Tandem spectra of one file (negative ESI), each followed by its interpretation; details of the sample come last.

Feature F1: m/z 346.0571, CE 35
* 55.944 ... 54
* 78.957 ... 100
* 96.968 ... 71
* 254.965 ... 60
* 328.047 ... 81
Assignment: Reads as inorganic or metal-containing ion. Estimated probability 0.65. RT 761 s.

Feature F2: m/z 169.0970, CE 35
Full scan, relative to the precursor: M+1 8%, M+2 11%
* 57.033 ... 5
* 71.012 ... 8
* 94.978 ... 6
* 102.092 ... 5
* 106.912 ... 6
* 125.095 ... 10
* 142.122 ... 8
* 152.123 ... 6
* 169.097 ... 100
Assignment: Ion formula probably C8H13N2O2-. This spectrum alone may not be enough to confirm it. RT 1331 s.

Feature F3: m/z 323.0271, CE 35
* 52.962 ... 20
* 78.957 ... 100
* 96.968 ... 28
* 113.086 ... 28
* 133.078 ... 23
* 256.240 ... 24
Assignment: Ion formula probably C9H12N2O9P-. Some main peaks are unassigned, so the spectrum may be mixed. RT 655 s.

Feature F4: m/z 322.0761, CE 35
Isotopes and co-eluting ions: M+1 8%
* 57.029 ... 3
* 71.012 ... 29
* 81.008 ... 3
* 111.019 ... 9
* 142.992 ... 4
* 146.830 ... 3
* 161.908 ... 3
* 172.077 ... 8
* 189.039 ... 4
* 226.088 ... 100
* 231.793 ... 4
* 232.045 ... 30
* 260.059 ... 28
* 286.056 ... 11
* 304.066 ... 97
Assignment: Mass differences fit H2O to 304.066, 2 H2O to 286.056. No formula scored well. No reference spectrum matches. RT 190 s.

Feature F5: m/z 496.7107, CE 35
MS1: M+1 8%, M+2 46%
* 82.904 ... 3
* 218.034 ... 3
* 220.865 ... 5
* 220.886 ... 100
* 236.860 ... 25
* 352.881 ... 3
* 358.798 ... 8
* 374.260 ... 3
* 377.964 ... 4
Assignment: Reads as inorganic or metal-containing ion. Estimated probability 0.80. RT 1146 s.

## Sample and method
Organism: Mus musculus
Acquired on: Thermo Q Exactive Orbitrap
Time: embryonic day 15
Health: normal pregnancy (euglycemic)
Genotype: wild type dam
Treatment: 13C-glucose infusion of dam for 3 hours
Material: fetal brain
Project: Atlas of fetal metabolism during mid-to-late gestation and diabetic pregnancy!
